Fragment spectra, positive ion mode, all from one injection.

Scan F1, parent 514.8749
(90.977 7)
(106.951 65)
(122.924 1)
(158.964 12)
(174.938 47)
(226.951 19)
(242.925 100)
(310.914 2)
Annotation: Reads as inorganic or metal-containing ion. RT = 1.8 min

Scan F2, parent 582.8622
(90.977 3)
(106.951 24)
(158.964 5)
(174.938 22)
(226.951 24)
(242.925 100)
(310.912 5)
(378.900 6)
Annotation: Reads as inorganic or metal-containing ion. RT = 1.8 min

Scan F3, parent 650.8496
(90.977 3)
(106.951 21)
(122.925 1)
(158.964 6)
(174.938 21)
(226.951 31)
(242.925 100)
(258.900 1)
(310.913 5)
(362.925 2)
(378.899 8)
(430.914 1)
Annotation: Reads as inorganic or metal-containing ion. RT = 1.8 min

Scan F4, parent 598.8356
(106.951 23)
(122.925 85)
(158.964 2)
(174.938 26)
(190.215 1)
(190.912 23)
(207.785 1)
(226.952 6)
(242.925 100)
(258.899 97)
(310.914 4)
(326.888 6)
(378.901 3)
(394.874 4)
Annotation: Reads as inorganic or metal-containing ion. RT = 1.8 min

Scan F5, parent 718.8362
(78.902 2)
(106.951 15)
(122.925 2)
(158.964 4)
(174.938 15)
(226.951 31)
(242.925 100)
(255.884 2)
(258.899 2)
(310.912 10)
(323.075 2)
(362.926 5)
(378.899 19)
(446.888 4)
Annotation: Probably not a sample metabolite as such: salt cluster ion, C10H10O20Na10K+. RT = 1.8 min

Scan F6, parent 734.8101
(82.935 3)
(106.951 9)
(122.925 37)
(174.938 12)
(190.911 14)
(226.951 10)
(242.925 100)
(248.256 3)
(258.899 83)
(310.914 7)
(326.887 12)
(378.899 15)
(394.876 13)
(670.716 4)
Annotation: Probably not a sample metabolite as such: salt cluster ion, C10O10F15Na4K2+. RT = 1.8 min

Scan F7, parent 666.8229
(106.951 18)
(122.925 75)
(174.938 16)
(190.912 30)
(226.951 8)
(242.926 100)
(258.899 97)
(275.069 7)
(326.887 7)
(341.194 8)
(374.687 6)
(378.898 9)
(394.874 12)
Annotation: Reads as inorganic or metal-containing ion. RT = 1.8 min

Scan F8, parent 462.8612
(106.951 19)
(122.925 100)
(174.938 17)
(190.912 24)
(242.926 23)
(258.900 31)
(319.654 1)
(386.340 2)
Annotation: Reads as inorganic or metal-containing ion. RT = 1.8 min

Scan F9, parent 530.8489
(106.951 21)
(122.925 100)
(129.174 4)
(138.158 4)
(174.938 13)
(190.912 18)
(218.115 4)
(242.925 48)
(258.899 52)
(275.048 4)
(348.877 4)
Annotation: Reads as inorganic or metal-containing ion. RT = 1.8 min

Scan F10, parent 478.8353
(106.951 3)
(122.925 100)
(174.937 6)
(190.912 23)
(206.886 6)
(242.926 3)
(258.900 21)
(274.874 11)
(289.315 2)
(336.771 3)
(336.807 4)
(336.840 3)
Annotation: Reads as inorganic or metal-containing ion. RT = 1.8 min

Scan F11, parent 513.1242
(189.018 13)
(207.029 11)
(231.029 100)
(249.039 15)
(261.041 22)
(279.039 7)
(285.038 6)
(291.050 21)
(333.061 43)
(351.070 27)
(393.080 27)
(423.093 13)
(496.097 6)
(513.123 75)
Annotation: Tentative formulas, best first: C23H21N4O10+, score 0.24. Mass differences fit C6H12O6 to 333.061, C12H20O10 to 189.018. RT = 1.8 min

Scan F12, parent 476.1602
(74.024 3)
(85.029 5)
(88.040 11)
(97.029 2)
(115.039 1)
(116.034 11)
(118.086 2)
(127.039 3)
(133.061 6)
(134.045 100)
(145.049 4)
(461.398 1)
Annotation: Composition C16H30NO15+; not identified further. This scan alone may not settle the call. RT = 1.9 min.
Assigned peaks: m/z 85.029 C4H5O2+; m/z 145.049 C6H9O4+

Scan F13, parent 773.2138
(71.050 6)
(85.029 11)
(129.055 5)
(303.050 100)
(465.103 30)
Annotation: Likely formula C33H40O21 ([M+H]+, ion C33H41O21+). Class: Flavonoids. RT = 1.9 min.
Assigned peaks: m/z 71.050 C4H7O+; m/z 85.029 C4H5O2+; m/z 129.055 C6H9O3+; m/z 303.050 C15H11O7+; m/z 465.103 C21H21O12+
Possible structures for C33H40O21 [M+H]+ (probability): CC1OC(OC2C(Oc3c(-c4ccc(O)c(O)c4)oc4cc(OC5OC(CO)C(O)C(O)C5O)cc(O)c4c3=O)OC(CO)C(O)C2O)C(O)C(O)C1O, p=0.08; CC1OC(OCC2OC(Oc3c(-c4ccc(O)cc4)oc4cc(O)c(OC5OC(CO)C(O)C(O)C5O)c(O)c4c3=O)C(O)C(O)C2O)C(O)C(O)C1O, p=0.04; CC1OC(OCC2OC(Oc3cc(O)c4c(=O)c(OC5OC(CO)C(O)C(O)C5O)c(-c5ccc(O)c(O)c5)oc4c3)C(O)C(O)C2O)C(O)C(O)C1O, p=0.03; not listed, p=0.85

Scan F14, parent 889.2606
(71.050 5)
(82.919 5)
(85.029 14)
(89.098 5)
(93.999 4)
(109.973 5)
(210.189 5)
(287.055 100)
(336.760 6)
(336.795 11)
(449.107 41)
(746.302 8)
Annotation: [M+H]+ of C38H48O24; a weak lead is CC1OC(OCC2OC(Oc3c(-c4ccc(O)cc4)oc4cc(OC5OC(CO)C(O)C(O)C5O)cc(O)c4c3=O)C(OC3OCC(O)C(O)C3O)C(O)C2O)C(O)C(O)C1O or something close to it. Class: Flavonoids. RT = 1.9 min.
Assigned peaks: m/z 71.050 C4H7O+; m/z 85.029 C4H5O2+; m/z 287.055 C15H11O6+; m/z 449.107 C21H21O11+

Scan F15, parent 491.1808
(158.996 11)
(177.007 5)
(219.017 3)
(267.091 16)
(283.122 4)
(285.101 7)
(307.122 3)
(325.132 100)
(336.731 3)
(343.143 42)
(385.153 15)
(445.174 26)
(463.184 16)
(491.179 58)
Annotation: Tentative formulas, best first: C19H31N4O9S+, score 0.10. RT = 3.4 min

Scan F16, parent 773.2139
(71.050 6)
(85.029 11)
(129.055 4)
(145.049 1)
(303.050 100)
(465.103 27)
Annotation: Likely formula C33H40O21 ([M+H]+, ion C33H41O21+). Class: Flavonoids. RT = 3.5 min.
Assigned peaks: m/z 71.050 C4H7O+; m/z 85.029 C4H5O2+; m/z 129.055 C6H9O3+; m/z 303.050 C15H11O7+; m/z 465.103 C21H21O12+
Possible structures for C33H40O21 [M+H]+ (probability): CC1OC(OC2C(Oc3c(-c4ccc(O)c(O)c4)oc4cc(OC5OC(CO)C(O)C(O)C5O)cc(O)c4c3=O)OC(CO)C(O)C2O)C(O)C(O)C1O, p=0.08; CC1OC(OCC2OC(Oc3c(-c4ccc(O)cc4)oc4cc(O)c(OC5OC(CO)C(O)C(O)C5O)c(O)c4c3=O)C(O)C(O)C2O)C(O)C(O)C1O, p=0.04; CC1OC(OCC2OC(Oc3cc(O)c4c(=O)c(OC5OC(CO)C(O)C(O)C5O)c(-c5ccc(O)c(O)c5)oc4c3)C(O)C(O)C2O)C(O)C(O)C1O, p=0.03; not listed, p=0.85

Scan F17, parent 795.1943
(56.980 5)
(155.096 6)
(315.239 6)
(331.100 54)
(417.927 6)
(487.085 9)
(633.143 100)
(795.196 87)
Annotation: Likely formula C33H40O21 ([M+Na]+, ion C33H40NaO21+). Class: Flavonoids. RT = 3.5 min.
Assigned peaks: m/z 331.100 C12H20NaO9+; m/z 487.085 C21H20NaO12+; m/z 633.143 C27H30NaO16+; m/z 795.196 C33H40NaO21+ (precursor)
Possible structures for C33H40O21 [M+Na]+ (probability): quercetin 3-rutinoside-7-galactoside, CC1OC(OCC2OC(Oc3c(-c4ccc(O)c(O)c4)oc4cc(OC5OC(CO)C(O)C(O)C5O)cc(O)c4c3=O)C(O)C(O)C2O)C(O)C(O)C1O, p=0.15; CC1OC(Oc2cc(O)c3c(=O)c(OC4OC(CO)C(O)C(O)C4O)c(-c4ccc(O)c(O)c4)oc3c2)C(O)C(O)C1OC1OC(CO)C(O)C(O)C1O, p=0.06; not listed, p=0.79

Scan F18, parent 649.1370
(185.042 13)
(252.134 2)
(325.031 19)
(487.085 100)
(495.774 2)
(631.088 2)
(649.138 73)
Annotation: [M+Na]+ of C27H30O17; a weak lead is q-Gal-glu, O=c1c(OC2OC(CO)C(O)C(O)C2O)c(-c2ccc(O)c(O)c2)oc2cc(OC3OC(CO)C(O)C(O)C3O)cc(O)c12 or something close to it. Class: Flavonoids. RT = 3.5 min.
Assigned peaks: m/z 185.042 C6H10NaO5+; m/z 325.031 C15H10NaO7+; m/z 487.085 C21H20NaO12+; m/z 649.138 C27H30NaO17+ (precursor)

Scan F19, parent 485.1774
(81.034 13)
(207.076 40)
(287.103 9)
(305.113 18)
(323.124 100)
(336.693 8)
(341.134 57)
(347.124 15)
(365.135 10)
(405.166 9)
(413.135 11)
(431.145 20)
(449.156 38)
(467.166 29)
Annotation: Likely formula C21H28N2O11 ([M+H]+, ion C21H29N2O11+). RT = 3.6 min.
Assigned peaks: m/z 81.034 C5H5O+; m/z 207.076 C10H11N2O3+; m/z 287.103 C15H15N2O4+; m/z 305.113 C15H17N2O5+; m/z 323.124 C15H19N2O6+; m/z 341.134 C15H21N2O7+; m/z 347.124 C17H19N2O6+; m/z 365.135 C17H21N2O7+; m/z 405.166 C20H25N2O7+ loss of CH4O4; m/z 413.135 C21H21N2O7+ loss of H8O4; m/z 431.145 C21H23N2O8+ loss of 3 H2O; m/z 449.156 C21H25N2O9+ loss of 2 H2O; m/z 467.166 C21H27N2O10+ loss of H2O

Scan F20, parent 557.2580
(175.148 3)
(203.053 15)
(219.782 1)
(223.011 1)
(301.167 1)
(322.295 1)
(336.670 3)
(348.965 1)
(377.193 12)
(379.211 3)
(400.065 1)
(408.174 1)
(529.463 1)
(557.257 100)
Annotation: Likely formula C25H42O12 ([M+Na]+, ion C25H42NaO12+). This scan alone may not settle the call. RT = 3.8 min.
Assigned peaks: m/z 175.148 C13H19+; m/z 203.053 C6H12NaO6+; m/z 377.193 C19H30NaO6+; m/z 557.257 C25H42NaO12+ (precursor)
Possible structures for C25H42O12 [M+Na]+ (probability): CC1=C(C=CC(C)OC2OC(CO)C(O)C(O)C2O)C(C)(C)CC(OC2OC(CO)C(O)C(O)C2O)C1, p=0.32; not listed, p=0.68

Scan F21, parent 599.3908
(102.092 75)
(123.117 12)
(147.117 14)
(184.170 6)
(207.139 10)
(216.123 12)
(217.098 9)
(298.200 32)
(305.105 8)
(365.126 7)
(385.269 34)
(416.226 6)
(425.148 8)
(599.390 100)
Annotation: By mass alone: 147.117 C11H15+, 123.117 C9H15+. RT = 3.9 min

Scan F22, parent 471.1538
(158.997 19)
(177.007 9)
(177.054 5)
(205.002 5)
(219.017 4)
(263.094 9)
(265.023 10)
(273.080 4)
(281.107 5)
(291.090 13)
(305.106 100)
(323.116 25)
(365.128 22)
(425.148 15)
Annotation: Probably not a sample metabolite as such: iron adduct ion, FeC18H31N4O7+. RT = 3.9 min

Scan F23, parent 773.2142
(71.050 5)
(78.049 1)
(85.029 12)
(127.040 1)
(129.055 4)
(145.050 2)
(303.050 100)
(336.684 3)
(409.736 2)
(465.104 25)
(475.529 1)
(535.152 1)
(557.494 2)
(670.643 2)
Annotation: Likely formula C33H40O21 ([M+H]+, ion C33H41O21+). Class: Flavonoids. RT = 4.0 min.
Assigned peaks: m/z 71.050 C4H7O+; m/z 85.029 C4H5O2+; m/z 129.055 C6H9O3+; m/z 303.050 C15H11O7+; m/z 465.104 C21H21O12+
Possible structures for C33H40O21 [M+H]+ (probability): CC1OC(OC2C(Oc3c(-c4ccc(O)c(O)c4)oc4cc(OC5OC(CO)C(O)C(O)C5O)cc(O)c4c3=O)OC(CO)C(O)C2O)C(O)C(O)C1O, p=0.08; CC1OC(OCC2OC(Oc3c(-c4ccc(O)cc4)oc4cc(O)c(OC5OC(CO)C(O)C(O)C5O)c(O)c4c3=O)C(O)C(O)C2O)C(O)C(O)C1O, p=0.04; CC1OC(OCC2OC(Oc3cc(O)c4c(=O)c(OC5OC(CO)C(O)C(O)C5O)c(-c5ccc(O)c(O)c5)oc4c3)C(O)C(O)C2O)C(O)C(O)C1O, p=0.03; not listed, p=0.85

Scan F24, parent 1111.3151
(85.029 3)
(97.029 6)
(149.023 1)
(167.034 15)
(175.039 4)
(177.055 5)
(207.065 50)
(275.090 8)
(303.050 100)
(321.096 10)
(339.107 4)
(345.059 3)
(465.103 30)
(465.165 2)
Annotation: Composition C49H59O29+; not identified further. Class: Flavonoids. This scan alone may not settle the call. RT = 4.1 min.
Assigned peaks: m/z 97.029 C5H5O2+; m/z 167.034 C8H7O4+; m/z 175.039 C10H7O3+; m/z 177.055 C10H9O3+; m/z 207.065 C11H11O4+; m/z 303.050 C15H11O7+; m/z 321.096 C16H17O7+; m/z 339.107 C16H19O8+; m/z 465.103 C21H21O12+

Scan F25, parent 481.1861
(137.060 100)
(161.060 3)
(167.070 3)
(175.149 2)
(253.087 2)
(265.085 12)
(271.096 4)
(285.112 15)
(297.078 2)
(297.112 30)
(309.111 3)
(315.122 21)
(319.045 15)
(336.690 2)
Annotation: Best ion formula, uncertain: C27H29O8+. RT = 4.1 min.
Assigned peaks: m/z 137.060 C8H9O2+; m/z 265.085 C17H13O3+; m/z 285.112 C17H17O4+; m/z 297.112 C18H17O4+; m/z 315.122 C18H19O5+; m/z 319.045 C15H11O8+

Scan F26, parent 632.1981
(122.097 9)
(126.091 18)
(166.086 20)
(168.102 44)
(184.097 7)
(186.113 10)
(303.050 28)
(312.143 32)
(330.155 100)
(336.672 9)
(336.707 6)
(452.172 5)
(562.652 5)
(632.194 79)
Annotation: Tentative formulas, best first: C30H34NO14+, score 0.53. Under C30H34NO14+: main product ions: 452.172 C25H26NO7+, 330.155 C15H24NO7+, 303.050 C15H11O7+, 186.113 C9H16NO3+, 184.097 C9H14NO3+, 168.102 C9H14NO2+, 166.086 C9H12NO2+. RT = 4.2 min

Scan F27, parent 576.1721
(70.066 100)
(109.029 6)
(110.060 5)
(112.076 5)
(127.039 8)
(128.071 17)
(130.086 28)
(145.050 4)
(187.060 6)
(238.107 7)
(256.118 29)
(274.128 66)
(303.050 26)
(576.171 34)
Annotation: Best ion formula, uncertain: C27H30NO13+. Class: Flavonoids. RT = 4.2 min.
Assigned peaks: m/z 70.066 C4H8N+; m/z 109.029 C6H5O2+; m/z 110.060 C6H8NO+; m/z 112.076 C6H10NO+; m/z 127.039 C6H7O3+; m/z 128.071 C6H10NO2+; m/z 130.086 C6H12NO2+; m/z 145.050 C6H9O4+; m/z 187.060 C8H11O5+; m/z 238.107 C12H16NO4+; m/z 256.118 C12H18NO5+; m/z 274.128 C12H20NO6+; m/z 303.050 C15H11O7+; m/z 576.171 C27H30NO13+ (precursor)

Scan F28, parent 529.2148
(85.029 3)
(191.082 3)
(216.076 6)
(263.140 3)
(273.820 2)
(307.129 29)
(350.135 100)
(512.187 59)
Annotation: Likely formula C22H29N3O11 ([M+NH4]+, ion C22H33N4O11+). RT = 4.4 min.
Assigned peaks: m/z 216.076 C11H10N3O2+; m/z 307.129 C15H19N2O5+; m/z 350.135 C16H20N3O6+; m/z 512.187 C22H30N3O11+ loss of NH3

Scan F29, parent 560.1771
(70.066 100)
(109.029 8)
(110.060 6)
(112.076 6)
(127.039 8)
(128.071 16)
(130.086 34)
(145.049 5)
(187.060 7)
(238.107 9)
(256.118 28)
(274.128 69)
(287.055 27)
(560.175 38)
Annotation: Best ion formula, uncertain: C27H30NO12+. This scan alone may not settle the call. RT = 4.4 min.
Assigned peaks: m/z 70.066 C4H8N+; m/z 109.029 C6H5O2+; m/z 110.060 C6H8NO+; m/z 112.076 C6H10NO+; m/z 127.039 C6H7O3+; m/z 128.071 C6H10NO2+; m/z 130.086 C6H12NO2+; m/z 145.049 C6H9O4+; m/z 187.060 C8H11O5+; m/z 238.107 C12H16NO4+; m/z 256.118 C12H18NO5+; m/z 274.128 C12H20NO6+; m/z 287.055 C15H11O6+; m/z 560.175 C27H30NO12+ (precursor)

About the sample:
Organism or sample type: Lathyrus sativus
Acquired on: Orbitrap Fusion
Sample: setting: botanical garden, adult live plants
Project: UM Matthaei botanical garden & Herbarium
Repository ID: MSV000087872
